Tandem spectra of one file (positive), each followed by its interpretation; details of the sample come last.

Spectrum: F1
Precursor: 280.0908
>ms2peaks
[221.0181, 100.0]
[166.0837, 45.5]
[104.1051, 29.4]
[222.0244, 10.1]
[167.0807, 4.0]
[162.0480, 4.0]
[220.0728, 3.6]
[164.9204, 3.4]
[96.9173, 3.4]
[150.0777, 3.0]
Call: Precursor loses C3H9N to 221.0181. [M+Na]+ of C8H20NO6P, probably Glycero-3-phosphocholine, C[N+](C)(C)CCOP(=O)([O-])OCC(O)CO. tR 16 s.
Structure candidates for C8H20NO6P [M+Na]+, most likely first: Glycero-3-phosphocholine, C[N+](C)(C)CCOP(=O)([O-])OCC(O)CO (85%) | beta-glycerylphosphocholine, C[N+](C)(C)CCOP(=O)([O-])OC(CO)CO (7%) | not listed (8%)

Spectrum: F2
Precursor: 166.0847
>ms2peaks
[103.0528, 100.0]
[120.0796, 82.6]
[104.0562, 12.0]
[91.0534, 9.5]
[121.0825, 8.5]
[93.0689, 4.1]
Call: Precursor loses CH2O2 to 120.0796. [M+H]+ of C9H11NO2; best candidate, uncertain: Phenylalanine, NC(Cc1ccccc1)C(=O)O. tR 30 s.
Structure candidates for C9H11NO2 [M+H]+, most likely first: Phenylalanine, NC(Cc1ccccc1)C(=O)O (68%) | not listed (32%)

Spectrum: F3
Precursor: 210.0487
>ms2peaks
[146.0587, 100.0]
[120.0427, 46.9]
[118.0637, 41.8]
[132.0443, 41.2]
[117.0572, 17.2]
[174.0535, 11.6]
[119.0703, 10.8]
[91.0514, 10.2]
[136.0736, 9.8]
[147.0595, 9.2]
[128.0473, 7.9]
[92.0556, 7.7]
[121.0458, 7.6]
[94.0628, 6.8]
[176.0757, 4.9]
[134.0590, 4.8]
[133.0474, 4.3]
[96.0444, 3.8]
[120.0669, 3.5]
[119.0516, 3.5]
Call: The ion is C6H9N3NaO4+. Another ion of the same compound would help confirm this. Much of the strong signal is not assigned to this ion. tR 30 s.

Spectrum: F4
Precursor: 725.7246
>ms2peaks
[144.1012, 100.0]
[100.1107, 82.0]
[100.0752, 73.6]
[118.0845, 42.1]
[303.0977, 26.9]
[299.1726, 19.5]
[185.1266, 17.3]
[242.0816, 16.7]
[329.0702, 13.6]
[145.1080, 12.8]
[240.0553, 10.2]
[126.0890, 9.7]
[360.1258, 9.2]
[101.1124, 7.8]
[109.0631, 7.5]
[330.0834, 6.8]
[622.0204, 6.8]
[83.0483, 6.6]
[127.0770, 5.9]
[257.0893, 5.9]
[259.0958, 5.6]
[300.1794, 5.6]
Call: By mass alone: 118.0845 C5H12NO2+, 100.1107 C6H14N+. Formula: undetermined. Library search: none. tR 149 s.

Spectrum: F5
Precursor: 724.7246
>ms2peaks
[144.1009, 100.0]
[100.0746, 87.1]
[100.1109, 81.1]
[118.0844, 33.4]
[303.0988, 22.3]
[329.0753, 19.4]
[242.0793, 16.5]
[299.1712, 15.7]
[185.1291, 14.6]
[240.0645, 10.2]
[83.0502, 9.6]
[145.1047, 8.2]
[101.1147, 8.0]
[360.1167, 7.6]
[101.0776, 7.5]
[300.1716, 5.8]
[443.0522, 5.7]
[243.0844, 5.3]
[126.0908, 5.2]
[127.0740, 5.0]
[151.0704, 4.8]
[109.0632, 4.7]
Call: By mass alone: 118.0844 C5H12NO2+, 100.1109 C6H14N+. Formula candidates: C46H94NO4+ (75% of fragment height). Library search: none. tR 150 s.

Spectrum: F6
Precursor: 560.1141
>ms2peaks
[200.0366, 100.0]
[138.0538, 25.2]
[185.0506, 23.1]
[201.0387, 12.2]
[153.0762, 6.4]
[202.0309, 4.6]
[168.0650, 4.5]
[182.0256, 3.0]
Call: Tentative composition C22H24F2N3O10S+. tR 181 s.

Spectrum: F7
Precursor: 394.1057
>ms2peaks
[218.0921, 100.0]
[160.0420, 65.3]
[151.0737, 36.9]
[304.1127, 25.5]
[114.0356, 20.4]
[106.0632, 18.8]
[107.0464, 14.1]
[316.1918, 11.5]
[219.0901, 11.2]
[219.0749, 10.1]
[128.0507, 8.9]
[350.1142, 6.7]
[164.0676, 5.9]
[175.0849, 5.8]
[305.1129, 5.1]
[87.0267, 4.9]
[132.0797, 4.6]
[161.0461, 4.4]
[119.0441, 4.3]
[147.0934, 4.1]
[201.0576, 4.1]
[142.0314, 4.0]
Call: Likely formula C17H19N3O6S ([M+H]+, ion C17H20N3O6S+). Likely class: Carboxylic acids and derivatives. A better scan would help confirm this. tR 194 s.

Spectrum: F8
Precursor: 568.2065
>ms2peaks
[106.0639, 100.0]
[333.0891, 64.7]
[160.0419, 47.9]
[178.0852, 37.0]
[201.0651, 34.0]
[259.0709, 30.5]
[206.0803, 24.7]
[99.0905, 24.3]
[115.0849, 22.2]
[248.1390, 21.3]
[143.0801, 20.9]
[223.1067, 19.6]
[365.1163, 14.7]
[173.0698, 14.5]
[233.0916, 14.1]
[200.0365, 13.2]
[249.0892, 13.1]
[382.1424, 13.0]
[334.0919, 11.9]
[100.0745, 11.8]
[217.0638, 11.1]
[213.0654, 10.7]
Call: Tentative composition C24H34N5O9S+. tR 202 s.

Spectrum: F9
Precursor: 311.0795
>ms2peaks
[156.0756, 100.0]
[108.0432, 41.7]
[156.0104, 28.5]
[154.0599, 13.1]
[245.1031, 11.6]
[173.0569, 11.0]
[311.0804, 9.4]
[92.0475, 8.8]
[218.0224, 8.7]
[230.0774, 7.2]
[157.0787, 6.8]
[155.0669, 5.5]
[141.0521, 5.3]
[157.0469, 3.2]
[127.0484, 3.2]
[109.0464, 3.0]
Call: [M+H]+ of C12H14N4O4S, probably Sulfadimethoxine, COc1cc(NS(=O)(=O)c2ccc(N)cc2)nc(OC)n1. tR 229 s.
Structure candidates for C12H14N4O4S [M+H]+, most likely first: Sulfadimethoxine, COc1cc(NS(=O)(=O)c2ccc(N)cc2)nc(OC)n1 (79%) | sulphamoprine, COc1cc(OC)nc(NS(=O)(=O)c2ccc(N)cc2)n1 (9%) | Sulfadoxine, COc1ncnc(NS(=O)(=O)c2ccc(N)cc2)c1OC (5%) | not listed (7%)

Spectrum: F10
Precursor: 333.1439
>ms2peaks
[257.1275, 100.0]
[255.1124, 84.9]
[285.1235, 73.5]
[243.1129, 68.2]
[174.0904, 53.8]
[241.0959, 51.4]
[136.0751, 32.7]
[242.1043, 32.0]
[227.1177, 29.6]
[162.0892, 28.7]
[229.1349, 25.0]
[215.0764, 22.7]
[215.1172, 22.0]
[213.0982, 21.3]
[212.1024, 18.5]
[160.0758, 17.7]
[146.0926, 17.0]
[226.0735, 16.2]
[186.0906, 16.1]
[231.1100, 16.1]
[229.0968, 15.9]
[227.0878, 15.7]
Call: Likely formula C17H20N2O5 ([M+H]+, ion C17H21N2O5+). A better scan would help confirm this. tR 232 s.

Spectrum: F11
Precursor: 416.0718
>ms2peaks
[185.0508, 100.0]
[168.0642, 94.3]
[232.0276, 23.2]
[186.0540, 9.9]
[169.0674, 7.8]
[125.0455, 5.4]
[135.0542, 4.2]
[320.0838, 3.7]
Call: [M+H]+ of C16H15F2N3O6S; best candidate, uncertain: COc1cc[n+]([O-])c(CS(=O)(=O)c2nc3ccc(OC(F)F)cc3[nH]2)c1OC. Likely class: Benzimidazoles. tR 241 s.
Structure candidates for C16H15F2N3O6S [M+H]+, most likely first: COc1cc[n+]([O-])c(CS(=O)(=O)c2nc3ccc(OC(F)F)cc3[nH]2)c1OC (67%) | not listed (33%)

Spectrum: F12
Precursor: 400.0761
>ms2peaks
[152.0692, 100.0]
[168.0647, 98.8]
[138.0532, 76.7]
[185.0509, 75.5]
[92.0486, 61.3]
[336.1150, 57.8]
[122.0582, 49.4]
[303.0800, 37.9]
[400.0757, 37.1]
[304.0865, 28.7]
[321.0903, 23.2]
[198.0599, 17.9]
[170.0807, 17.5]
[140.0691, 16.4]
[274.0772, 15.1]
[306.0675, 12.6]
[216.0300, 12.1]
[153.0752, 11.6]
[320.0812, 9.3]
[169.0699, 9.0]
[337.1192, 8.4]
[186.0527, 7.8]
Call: [M+H]+ of C16H15F2N3O5S, probably COc1ccnc(CS(=O)(=O)c2nc3ccc(OC(F)F)cc3[nH]2)c1OC. tR 247 s.
Structure candidates for C16H15F2N3O5S [M+H]+, most likely first: COc1ccnc(CS(=O)(=O)c2nc3ccc(OC(F)F)cc3[nH]2)c1OC (80%) | not listed (20%)

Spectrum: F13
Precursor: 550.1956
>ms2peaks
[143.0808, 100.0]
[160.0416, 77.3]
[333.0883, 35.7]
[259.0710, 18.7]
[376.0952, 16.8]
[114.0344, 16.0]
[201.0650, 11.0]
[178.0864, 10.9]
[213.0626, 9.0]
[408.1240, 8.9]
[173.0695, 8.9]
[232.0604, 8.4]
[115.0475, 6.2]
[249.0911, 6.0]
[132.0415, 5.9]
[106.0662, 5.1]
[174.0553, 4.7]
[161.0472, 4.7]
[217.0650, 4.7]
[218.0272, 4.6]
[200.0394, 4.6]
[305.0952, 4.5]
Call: [M+H]+ of C24H31N5O8S; a weak lead is CCN1CCN(C(=O)NC(C(=O)NC(C(=O)OC)C2NC(C(=O)O)C(C)(C)S2)c2ccccc2)C(=O)C1=O or something close to it. tR 248 s.
Structure candidates for C24H31N5O8S [M+H]+, most likely first: CCN1CCN(C(=O)NC(C(=O)NC(C(=O)OC)C2NC(C(=O)O)C(C)(C)S2)c2ccccc2)C(=O)C1=O (63%) | not listed (37%)

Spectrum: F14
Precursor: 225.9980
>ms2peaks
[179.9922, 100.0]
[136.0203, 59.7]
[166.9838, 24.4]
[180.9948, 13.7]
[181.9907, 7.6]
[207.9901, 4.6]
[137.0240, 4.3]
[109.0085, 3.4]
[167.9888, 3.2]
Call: Precursor loses CH2O2 to 179.9922. [M+H]+ of C9H7NO2S2, probably 2-(1,3-benzothiazol-2-ylsulfanyl)acetic acid, O=C(O)CSc1nc2ccccc2s1. tR 252 s.
Structure candidates for C9H7NO2S2 [M+H]+, most likely first: 2-(1,3-benzothiazol-2-ylsulfanyl)acetic acid, O=C(O)CSc1nc2ccccc2s1 (74%) | not listed (26%)

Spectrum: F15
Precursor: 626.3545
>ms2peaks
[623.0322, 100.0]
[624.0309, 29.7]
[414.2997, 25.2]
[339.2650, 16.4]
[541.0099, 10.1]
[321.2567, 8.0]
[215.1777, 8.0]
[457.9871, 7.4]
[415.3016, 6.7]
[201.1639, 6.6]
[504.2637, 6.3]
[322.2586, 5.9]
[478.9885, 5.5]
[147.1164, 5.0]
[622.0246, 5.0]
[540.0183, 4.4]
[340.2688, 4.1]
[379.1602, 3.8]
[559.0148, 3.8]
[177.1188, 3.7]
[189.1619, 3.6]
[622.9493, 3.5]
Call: Likely formula C32H51NO11 ([M+H]+, ion C32H52NO11+). Much of the strong signal is not assigned to this ion. tR 265 s.

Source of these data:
Species: Homo sapiens
Instrument: maXis
Material: plasma
Project: S aureus infection biomarkers
Repository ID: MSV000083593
